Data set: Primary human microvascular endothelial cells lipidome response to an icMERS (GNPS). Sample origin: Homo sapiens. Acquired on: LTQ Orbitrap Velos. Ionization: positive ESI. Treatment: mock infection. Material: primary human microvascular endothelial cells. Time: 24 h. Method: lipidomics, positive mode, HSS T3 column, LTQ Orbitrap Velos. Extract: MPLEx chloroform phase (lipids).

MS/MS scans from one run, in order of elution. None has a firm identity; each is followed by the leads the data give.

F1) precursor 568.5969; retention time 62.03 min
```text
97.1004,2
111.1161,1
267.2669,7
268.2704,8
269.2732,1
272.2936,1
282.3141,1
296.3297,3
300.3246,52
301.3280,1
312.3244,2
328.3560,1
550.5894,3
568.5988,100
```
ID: Formula candidates: C37H78NO2+ 0.87. Top candidate: [M+H]+ of C37H77NO2. Assuming C37H78NO2+: peaks explained: 550.5894 C37H76NO+, 312.3244 C20H42NO+, 300.3246 C19H42NO+, 296.3297 C20H42N+, 267.2669 C18H35O+.

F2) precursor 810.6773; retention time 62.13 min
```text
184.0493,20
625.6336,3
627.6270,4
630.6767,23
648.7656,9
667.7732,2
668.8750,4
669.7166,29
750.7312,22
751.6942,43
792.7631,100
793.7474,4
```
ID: Ion formula probably C48H92NO8+. A better scan would help confirm this. Much of the strong signal is not assigned to this ion.

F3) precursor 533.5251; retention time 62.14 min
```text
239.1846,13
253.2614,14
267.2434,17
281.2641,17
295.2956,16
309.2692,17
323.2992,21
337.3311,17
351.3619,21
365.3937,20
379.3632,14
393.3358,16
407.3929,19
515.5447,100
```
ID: Ion formula probably C36H69O2+. Much of the strong signal is not assigned to this ion.

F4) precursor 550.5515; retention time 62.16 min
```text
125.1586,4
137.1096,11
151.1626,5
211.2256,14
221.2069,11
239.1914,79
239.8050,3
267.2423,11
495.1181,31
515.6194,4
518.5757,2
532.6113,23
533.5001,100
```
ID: Ion formula C36H72NO2+; adduct and structure open. A better scan would help confirm this. Much of the strong signal is not assigned to this ion.

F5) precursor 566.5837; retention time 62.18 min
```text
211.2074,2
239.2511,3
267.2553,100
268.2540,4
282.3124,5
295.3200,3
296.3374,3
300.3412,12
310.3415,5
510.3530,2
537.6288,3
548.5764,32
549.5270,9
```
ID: Ion formula probably C37H76NO2+.

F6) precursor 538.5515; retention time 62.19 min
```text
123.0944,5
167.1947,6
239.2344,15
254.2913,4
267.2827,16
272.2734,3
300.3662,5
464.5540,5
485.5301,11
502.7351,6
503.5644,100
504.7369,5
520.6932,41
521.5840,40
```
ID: Ion formula C35H72NO2+; adduct and structure open. A better scan would help confirm this. Much of the strong signal is not assigned to this ion.

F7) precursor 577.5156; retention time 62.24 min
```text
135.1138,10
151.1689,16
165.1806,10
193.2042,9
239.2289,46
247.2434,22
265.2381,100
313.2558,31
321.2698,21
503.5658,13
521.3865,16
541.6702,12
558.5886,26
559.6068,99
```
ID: Ion formula probably C37H69O4+.

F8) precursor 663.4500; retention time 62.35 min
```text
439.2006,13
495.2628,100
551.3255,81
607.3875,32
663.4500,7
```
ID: [M+H]+ of C42H63O4P; probably Tris(2,4-di-tert-butylphenyl)phosphate, CC(C)(C)c1ccc(OP(=O)(Oc2ccc(C(C)(C)C)cc2C(C)(C)C)Oc2ccc(C(C)(C)C)cc2C(C)(C)C)c(C(C)(C)C)c1 or a near isomer. Likely class: Organic phosphoric acids and derivatives. Estimated probability 0.75.
Annotated peaks: 439.2006 = C26H32O4P+; 495.2628 = C30H40O4P+; 551.3255 = C34H48O4P+; 607.3875 = C38H56O4P+ (C4H8 lost); 663.4500 = C42H64O4P+ precursor
Ranked candidates for C42H63O4P [M+H]+: Tris(2,4-di-tert-butylphenyl)phosphate, CC(C)(C)c1ccc(OP(=O)(Oc2ccc(C(C)(C)C)cc2C(C)(C)C)Oc2ccc(C(C)(C)C)cc2C(C)(C)C)c(C(C)(C)C)c1 (0.40); tris(3,5-ditert-butylphenyl) phosphate, CC(C)(C)c1cc(OP(=O)(Oc2cc(C(C)(C)C)cc(C(C)(C)C)c2)Oc2cc(C(C)(C)C)cc(C(C)(C)C)c2)cc(C(C)(C)C)c1 (0.04); other (0.56)

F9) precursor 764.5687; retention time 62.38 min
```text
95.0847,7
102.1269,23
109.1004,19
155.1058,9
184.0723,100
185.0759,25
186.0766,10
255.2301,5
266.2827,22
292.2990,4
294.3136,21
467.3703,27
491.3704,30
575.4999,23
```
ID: By mass alone: 155.1058 C9H15O2+, 109.1004 C8H13+, 102.1269 C6H16N+, 95.0847 C7H11+.

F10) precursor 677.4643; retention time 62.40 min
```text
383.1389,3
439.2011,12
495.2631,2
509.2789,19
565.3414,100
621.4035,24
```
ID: Ion formula probably C43H66O4P+. Estimated probability 0.52.
Annotated peaks: 439.2011 = C26H32O4P+; 509.2789 = C31H42O4P+; 565.3414 = C35H50O4P+; 621.4035 = C39H58O4P+ (C4H8 lost)

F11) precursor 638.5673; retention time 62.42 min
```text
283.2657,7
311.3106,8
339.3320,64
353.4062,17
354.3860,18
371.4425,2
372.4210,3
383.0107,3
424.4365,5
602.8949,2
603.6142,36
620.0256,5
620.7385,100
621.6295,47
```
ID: Ion formula probably C39H76NO5+. Much of the strong signal is not assigned to this ion.

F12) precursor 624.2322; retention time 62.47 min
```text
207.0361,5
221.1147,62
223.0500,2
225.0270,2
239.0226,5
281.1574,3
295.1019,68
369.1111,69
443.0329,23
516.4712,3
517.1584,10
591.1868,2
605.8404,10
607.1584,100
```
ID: Reads as siloxane background ion. A better scan would help confirm this. Estimated probability 0.93.

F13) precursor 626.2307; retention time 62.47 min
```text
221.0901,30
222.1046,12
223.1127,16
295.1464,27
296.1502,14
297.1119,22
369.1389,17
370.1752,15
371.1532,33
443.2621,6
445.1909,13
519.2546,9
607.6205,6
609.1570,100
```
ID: Reads as siloxane background ion. A better scan would help confirm this. Estimated probability 0.93.

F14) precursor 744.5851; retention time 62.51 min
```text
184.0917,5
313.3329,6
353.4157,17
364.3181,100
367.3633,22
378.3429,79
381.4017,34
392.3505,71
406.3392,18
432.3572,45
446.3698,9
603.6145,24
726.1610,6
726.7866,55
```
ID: Ion formula C42H83NO7P+; adduct and structure open. A better scan would help confirm this.

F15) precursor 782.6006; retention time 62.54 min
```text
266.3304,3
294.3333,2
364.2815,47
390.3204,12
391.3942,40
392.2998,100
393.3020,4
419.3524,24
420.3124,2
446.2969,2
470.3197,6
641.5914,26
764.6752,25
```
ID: Ion formula probably C45H85NO7P+.

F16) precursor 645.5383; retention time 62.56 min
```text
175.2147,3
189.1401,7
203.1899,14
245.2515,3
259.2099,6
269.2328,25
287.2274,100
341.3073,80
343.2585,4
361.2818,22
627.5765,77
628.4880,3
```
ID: Ion formula probably C41H73O5+. A better scan would help confirm this. Much of the strong signal is not assigned to this ion.

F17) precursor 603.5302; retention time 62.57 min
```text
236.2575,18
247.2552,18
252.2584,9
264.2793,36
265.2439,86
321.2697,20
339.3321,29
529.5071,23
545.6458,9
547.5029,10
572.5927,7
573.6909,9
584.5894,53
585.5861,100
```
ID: Ion formula probably C39H71O4+.

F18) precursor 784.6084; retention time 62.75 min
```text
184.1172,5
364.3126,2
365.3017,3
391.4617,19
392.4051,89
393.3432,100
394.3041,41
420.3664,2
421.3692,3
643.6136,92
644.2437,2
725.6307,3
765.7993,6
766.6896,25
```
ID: Ion formula probably C45H85NO7P+. What was isolated is the M+2 isotope of that ion.

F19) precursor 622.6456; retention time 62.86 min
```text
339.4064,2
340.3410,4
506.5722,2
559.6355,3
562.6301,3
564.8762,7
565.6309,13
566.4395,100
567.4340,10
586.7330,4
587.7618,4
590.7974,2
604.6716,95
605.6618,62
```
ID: Ion formula probably C41H84NO2+. Much of the strong signal is not assigned to this ion.

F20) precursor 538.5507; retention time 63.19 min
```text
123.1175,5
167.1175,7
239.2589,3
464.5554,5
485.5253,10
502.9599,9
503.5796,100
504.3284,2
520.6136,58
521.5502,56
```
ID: Reads as inorganic or metal-containing ion. Estimated probability 0.65.

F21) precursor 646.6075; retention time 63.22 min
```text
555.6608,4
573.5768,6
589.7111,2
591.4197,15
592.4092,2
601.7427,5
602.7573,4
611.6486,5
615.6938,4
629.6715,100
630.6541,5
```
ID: Ion formula probably C42H80NO3+. A better scan would help confirm this. Much of the strong signal is not assigned to this ion.

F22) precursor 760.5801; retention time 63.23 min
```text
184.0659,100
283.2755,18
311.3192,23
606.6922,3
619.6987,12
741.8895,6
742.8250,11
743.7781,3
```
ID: Ion formula probably C42H83NO8P+.

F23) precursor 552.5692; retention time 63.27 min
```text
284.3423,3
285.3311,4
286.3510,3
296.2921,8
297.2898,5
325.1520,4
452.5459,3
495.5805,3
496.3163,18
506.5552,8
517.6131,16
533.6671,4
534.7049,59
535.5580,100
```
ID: Ion formula probably C36H74NO2+. A better scan would help confirm this.

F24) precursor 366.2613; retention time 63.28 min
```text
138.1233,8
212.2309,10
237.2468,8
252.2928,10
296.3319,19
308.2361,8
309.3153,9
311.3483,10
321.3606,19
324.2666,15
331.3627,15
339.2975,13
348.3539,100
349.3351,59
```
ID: Ion formula probably C21H36NO4+.

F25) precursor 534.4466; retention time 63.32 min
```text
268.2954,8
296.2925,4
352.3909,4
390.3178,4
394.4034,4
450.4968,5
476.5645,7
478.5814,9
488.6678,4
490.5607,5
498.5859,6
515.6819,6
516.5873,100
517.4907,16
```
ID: Ion formula C33H60NO4+; adduct and structure open. A better scan would help confirm this.

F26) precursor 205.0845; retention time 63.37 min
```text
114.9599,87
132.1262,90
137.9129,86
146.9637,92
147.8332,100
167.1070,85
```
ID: Ion formula probably C12H13O3+. A better scan would help confirm this.

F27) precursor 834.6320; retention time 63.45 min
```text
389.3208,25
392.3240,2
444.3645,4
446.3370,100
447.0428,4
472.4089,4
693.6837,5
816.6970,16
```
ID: Ion formula probably C49H89NO7P+. Estimated probability 0.60.
Annotated peaks: 446.3370 = C24H49NO4P+

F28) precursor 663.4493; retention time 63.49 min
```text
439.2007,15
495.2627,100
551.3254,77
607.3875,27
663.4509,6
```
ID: [M+H]+ of C42H63O4P; probably Tris(2,4-di-tert-butylphenyl)phosphate, CC(C)(C)c1ccc(OP(=O)(Oc2ccc(C(C)(C)C)cc2C(C)(C)C)Oc2ccc(C(C)(C)C)cc2C(C)(C)C)c(C(C)(C)C)c1 or a near isomer. Likely class: Organic phosphoric acids and derivatives. Estimated probability 0.75.
Annotated peaks: 439.2007 = C26H32O4P+; 495.2627 = C30H40O4P+; 551.3254 = C34H48O4P+; 607.3875 = C38H56O4P+ (C4H8 lost); 663.4509 = C42H64O4P+ precursor
Ranked candidates for C42H63O4P [M+H]+: Tris(2,4-di-tert-butylphenyl)phosphate, CC(C)(C)c1ccc(OP(=O)(Oc2ccc(C(C)(C)C)cc2C(C)(C)C)Oc2ccc(C(C)(C)C)cc2C(C)(C)C)c(C(C)(C)C)c1 (0.40); tris(3,5-ditert-butylphenyl) phosphate, CC(C)(C)c1cc(OP(=O)(Oc2cc(C(C)(C)C)cc(C(C)(C)C)c2)Oc2cc(C(C)(C)C)cc(C(C)(C)C)c2)cc(C(C)(C)C)c1 (0.04); other (0.56)

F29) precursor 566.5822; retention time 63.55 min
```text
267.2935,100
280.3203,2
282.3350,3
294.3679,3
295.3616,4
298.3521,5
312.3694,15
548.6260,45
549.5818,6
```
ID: Ion formula C37H76NO2+; adduct and structure open. A better scan would help confirm this.
